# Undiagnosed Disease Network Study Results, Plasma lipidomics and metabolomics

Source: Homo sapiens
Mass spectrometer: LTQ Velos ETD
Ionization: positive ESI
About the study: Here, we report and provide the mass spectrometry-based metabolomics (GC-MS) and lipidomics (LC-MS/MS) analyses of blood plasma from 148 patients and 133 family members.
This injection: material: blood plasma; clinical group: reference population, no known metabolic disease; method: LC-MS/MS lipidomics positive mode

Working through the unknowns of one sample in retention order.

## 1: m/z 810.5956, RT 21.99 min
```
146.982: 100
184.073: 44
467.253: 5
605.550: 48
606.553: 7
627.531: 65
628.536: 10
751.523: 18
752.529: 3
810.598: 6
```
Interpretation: Composition C44H86NNaO8P+; not identified further. A better scan would help confirm this.
Peak formulas, by exact mass: m/z 810.598 precursor; m/z 751.523 C41H77NaO8P+ loss of C3H9N; m/z 627.531 C39H72NaO4+ loss of C5H14NO4P; m/z 605.550 C39H73O4+; m/z 467.253 C23H41NaO6P+; m/z 146.982 C2H5NaO4P+

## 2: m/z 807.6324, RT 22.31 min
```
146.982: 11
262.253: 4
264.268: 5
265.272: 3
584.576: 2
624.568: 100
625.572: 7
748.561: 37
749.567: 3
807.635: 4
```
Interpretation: Tentatively the lipid SM 40:2;O2 (C45H89N2O6P, [M+Na]+).
Peak formulas, by exact mass: m/z 807.635 precursor; m/z 748.561 C42H80NNaO6P+ loss of C3H9N; m/z 264.268 C18H34N+; m/z 262.253 C18H32N+; m/z 146.982 C2H5NaO4P+

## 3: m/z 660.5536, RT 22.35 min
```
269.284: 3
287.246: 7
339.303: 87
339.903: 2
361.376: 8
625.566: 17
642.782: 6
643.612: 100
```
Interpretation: Composition C41H74NO5+; not identified further. A better scan would help confirm this. Some main peaks are unassigned, so the spectrum may be mixed.

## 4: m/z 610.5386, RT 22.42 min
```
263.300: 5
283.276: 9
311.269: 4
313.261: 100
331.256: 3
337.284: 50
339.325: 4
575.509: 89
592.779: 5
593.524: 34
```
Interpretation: Ion formula probably C37H72NO5+.

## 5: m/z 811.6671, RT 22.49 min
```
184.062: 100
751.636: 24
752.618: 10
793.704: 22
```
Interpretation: Tentatively the lipid SM 42:3;O2 (C47H91N2O6P, [M+H]+).
Peak formulas, by exact mass: m/z 752.618 C44H85N2O5P+•; m/z 751.636 C46H88O5P+ loss of CH4N2O; m/z 184.062 C11H8N2O+•

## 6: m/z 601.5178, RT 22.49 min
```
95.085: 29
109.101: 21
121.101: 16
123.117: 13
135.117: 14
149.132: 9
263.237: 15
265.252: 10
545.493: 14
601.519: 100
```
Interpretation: Ion formula probably C39H69O4+.
Peak formulas, by exact mass: m/z 601.519 precursor; m/z 545.493 C36H65O3+ loss of C3H4O; m/z 265.252 C18H33O+; m/z 263.237 C18H31O+; m/z 149.132 C11H17+; m/z 135.117 C10H15+; m/z 123.117 C9H15+; m/z 121.101 C9H13+; m/z 109.101 C8H13+; m/z 95.085 C7H11+

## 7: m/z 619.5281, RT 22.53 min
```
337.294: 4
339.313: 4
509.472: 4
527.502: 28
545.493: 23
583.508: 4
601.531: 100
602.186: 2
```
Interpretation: Ion formula probably C39H71O5+. Some main peaks are unassigned, so the spectrum may be mixed.

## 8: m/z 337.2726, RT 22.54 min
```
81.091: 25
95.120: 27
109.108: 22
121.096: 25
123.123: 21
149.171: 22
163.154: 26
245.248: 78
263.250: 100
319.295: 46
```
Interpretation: Ion formula probably C21H37O3+.

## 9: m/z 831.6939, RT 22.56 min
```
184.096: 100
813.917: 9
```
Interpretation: Ion formula probably C47H96N2O7P+. A better scan would help confirm this.
Peak formulas, by exact mass: m/z 184.096 C9H14NO3+

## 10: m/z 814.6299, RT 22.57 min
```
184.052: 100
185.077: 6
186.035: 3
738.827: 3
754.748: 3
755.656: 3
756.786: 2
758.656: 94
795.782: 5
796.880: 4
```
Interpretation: Tentatively the lipid PC 38:2 (C46H88NO8P, [M+H]+).

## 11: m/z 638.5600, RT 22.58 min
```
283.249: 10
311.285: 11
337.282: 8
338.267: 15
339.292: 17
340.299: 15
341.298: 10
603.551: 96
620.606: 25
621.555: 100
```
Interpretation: Ion formula probably C39H74NO5+. The selected precursor is its M+2 isotope peak.

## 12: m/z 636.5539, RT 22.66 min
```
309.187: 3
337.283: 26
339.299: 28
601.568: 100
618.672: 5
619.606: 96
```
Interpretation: Ion formula probably C39H74NO5+. A better scan would help confirm this. Some main peaks are unassigned, so the spectrum may be mixed.

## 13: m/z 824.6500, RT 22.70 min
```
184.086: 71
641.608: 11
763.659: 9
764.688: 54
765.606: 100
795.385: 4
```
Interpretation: Composition C48H91NO7P+; not identified further. A better scan would help confirm this.

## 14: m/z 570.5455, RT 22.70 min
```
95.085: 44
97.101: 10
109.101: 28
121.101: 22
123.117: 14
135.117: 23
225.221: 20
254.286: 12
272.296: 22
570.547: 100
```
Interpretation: Ion formula probably C35H72NO4+. A better scan would help confirm this.
Peak formulas, by exact mass: m/z 570.547 precursor; m/z 225.221 C15H29O+; m/z 135.117 C10H15+; m/z 123.117 C9H15+; m/z 121.101 C9H13+; m/z 109.101 C8H13+; m/z 97.101 C7H13+; m/z 95.085 C7H11+

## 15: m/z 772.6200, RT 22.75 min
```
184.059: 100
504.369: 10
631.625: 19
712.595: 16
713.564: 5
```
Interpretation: Tentatively the lipid PC O-36:2 (C44H86NO7P, [M+H]+). A better scan would help confirm this.
Peak formulas, by exact mass: m/z 184.059 C8H10NO4+

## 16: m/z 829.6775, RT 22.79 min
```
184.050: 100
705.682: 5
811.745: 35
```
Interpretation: Ion formula probably C47H94N2O7P+. A better scan would help confirm this.

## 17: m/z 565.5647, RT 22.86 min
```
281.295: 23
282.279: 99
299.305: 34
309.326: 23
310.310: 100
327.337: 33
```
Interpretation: [M+H]+ of C36H72N2O2; probably N-[2-(hexadecanoylamino)ethyl]octadecanamide, CCCCCCCCCCCCCCCCCC(=O)NCCNC(=O)CCCCCCCCCCCCCCC or a near isomer. Likely class: Fatty Acyls.
Peak formulas, by exact mass: m/z 327.337 C20H43N2O+; m/z 310.310 C20H40NO+; m/z 309.326 C20H41N2+; m/z 299.305 C18H39N2O+; m/z 282.279 C18H36NO+; m/z 281.295 C18H37N2+
Ranked candidates for C36H72N2O2 [M+H]+: N-[2-(hexadecanoylamino)ethyl]octadecanamide, CCCCCCCCCCCCCCCCCC(=O)NCCNC(=O)CCCCCCCCCCCCCCC, p=0.73; other, p=0.27

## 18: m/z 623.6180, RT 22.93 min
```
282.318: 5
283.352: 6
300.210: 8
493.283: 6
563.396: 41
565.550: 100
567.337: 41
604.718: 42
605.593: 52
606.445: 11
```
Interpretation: Reads as inorganic or metal-containing ion. A better scan would help confirm this.

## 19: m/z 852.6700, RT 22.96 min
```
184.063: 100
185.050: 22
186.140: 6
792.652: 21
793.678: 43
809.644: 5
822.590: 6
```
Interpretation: Ion formula probably C50H93NO7P+. The selected precursor is its M+2 isotope peak.

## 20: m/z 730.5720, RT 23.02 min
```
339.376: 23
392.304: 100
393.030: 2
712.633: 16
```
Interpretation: Ion formula probably C41H81NO7P+.

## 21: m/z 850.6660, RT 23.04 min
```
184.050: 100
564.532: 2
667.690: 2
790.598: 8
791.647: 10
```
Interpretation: Ion formula probably C50H93NO7P+. A better scan would help confirm this.

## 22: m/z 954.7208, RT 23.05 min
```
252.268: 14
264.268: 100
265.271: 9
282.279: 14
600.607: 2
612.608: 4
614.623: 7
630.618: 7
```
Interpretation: Tentatively the lipid Hex2Cer 42:2;O2 (C54H101NO13, [M+H-H2O]+).
Peak formulas, by exact mass: m/z 630.618 C42H80NO2+; m/z 614.623 C42H80NO+; m/z 612.608 C42H78NO+; m/z 282.279 C18H36NO+; m/z 264.268 C18H34N+; m/z 252.268 C17H34N+

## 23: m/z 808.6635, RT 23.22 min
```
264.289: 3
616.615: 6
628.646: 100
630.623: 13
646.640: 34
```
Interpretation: Ion formula probably C48H90NO8+.

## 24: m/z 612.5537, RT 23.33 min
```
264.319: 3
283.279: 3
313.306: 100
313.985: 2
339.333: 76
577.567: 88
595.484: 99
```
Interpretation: Ion formula probably C37H74NO5+. A better scan would help confirm this. Some main peaks are unassigned, so the spectrum may be mixed.

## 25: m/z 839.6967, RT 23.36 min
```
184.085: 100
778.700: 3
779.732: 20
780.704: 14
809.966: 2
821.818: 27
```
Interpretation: Ion C49H96N2O6P+, likely [M+H]+ of C49H95N2O6P; structure open. Likely class: Sphingolipids. A better scan would help confirm this.
Peak formulas, by exact mass: m/z 184.085 C8H12N2O3+•

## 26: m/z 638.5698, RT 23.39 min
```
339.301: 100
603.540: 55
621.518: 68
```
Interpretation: Ion formula probably C39H76NO5+. Some main peaks are unassigned, so the spectrum may be mixed.

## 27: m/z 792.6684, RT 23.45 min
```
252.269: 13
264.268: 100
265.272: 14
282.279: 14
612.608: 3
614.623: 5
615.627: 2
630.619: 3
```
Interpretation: Tentatively the lipid HexCer 42:2;O2 (C48H91NO8, [M+H-H2O]+).
Peak formulas, by exact mass: m/z 614.623 C42H80NO+ loss of C6H10O6; m/z 282.279 C18H36NO+; m/z 264.268 C18H34N+; m/z 252.269 C17H34N+

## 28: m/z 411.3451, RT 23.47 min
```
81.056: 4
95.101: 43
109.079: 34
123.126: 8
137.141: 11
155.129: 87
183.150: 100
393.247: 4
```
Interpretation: Composition C25H47O4+; not identified further. A better scan would help confirm this.

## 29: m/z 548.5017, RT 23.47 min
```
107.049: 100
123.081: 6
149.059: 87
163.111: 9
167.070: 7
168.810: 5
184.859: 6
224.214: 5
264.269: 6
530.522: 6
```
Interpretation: [M+NH4]+ of C35H62O3; probably Irganox 1076, CCCCCCCCCCCCCCCCCCOC(=O)CCc1cc(C(C)(C)C)c(O)c(C(C)(C)C)c1 or a near isomer. Likely class: Fatty Acyls.
Peak formulas, by exact mass: m/z 167.070 C9H11O3+; m/z 163.111 C11H15O+; m/z 149.059 C9H9O2+; m/z 123.081 C8H11O+; m/z 107.049 C7H7O+
Ranked candidates for C35H62O3 [M+NH4]+: Irganox 1076, CCCCCCCCCCCCCCCCCCOC(=O)CCc1cc(C(C)(C)C)c(O)c(C(C)(C)C)c1, p=0.79; other, p=0.21

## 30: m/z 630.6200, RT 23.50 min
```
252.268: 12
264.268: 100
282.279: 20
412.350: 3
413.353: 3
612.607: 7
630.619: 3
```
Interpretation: Tentatively the lipid Cer 42:2;O2 (C42H81NO3, [M+H-H2O]+).
Peak formulas, by exact mass: m/z 630.619 precursor; m/z 612.607 C42H78NO+ loss of H2O; m/z 282.279 C18H36NO+; m/z 264.268 C18H34N+; m/z 252.268 C17H34N+
